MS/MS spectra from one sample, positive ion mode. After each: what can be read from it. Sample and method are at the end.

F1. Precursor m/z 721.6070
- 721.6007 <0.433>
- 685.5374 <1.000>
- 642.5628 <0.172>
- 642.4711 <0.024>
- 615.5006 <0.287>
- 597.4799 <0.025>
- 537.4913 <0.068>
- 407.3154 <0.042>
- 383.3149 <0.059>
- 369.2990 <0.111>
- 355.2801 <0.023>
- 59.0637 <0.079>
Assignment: Ion formula C43H81N2O6+; adduct and structure open. Another ion of the same compound would help confirm this. Some main peaks are unassigned, so the spectrum may be mixed. Elutes at 8.5 min.

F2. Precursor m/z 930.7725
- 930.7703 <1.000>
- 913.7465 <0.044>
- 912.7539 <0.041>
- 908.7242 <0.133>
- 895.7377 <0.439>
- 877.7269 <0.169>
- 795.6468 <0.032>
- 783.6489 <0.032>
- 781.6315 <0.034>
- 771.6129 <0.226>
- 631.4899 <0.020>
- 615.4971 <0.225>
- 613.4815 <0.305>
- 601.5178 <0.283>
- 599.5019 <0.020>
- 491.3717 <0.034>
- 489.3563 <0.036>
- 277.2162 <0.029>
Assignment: Ion C57H104NO8+, likely [M+NH4]+ of C57H100O8; structure open. Estimated probability 0.93. Elutes at 8.5 min.
Peak assignments: 930.7703 C57H104NO8+ precursor | 913.7465 C57H101O8+ | 895.7377 C57H99O7+ | 877.7269 C57H97O6+ | 783.6489 C50H87O6+ | 771.6129 C48H83O7+ | 631.4899 C39H67O6+ | 615.4971 C39H67O5+ | 613.4815 C39H65O5+ | 601.5178 C39H69O4+ | 599.5019 C39H67O4+ | 491.3717 C30H51O5+ | 489.3563 C30H49O5+ | 277.2162 C18H29O2+

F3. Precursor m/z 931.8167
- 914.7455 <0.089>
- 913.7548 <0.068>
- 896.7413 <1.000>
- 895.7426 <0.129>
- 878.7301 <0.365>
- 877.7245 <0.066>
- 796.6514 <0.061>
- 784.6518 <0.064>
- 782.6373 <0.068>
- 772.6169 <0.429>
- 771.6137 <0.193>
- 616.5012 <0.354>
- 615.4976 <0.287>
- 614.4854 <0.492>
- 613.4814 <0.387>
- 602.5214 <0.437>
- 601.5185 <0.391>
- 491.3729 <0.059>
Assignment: Ion formula probably C54H112N2O7P+. Elutes at 8.5 min.

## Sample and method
Sample origin: Rattus norvegicus
Preparation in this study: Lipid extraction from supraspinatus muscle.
Health: rotator cuff tear
Time: 60 days after surgery
Material: supraspinatus muscle
Setting: left shoulder
Dataset: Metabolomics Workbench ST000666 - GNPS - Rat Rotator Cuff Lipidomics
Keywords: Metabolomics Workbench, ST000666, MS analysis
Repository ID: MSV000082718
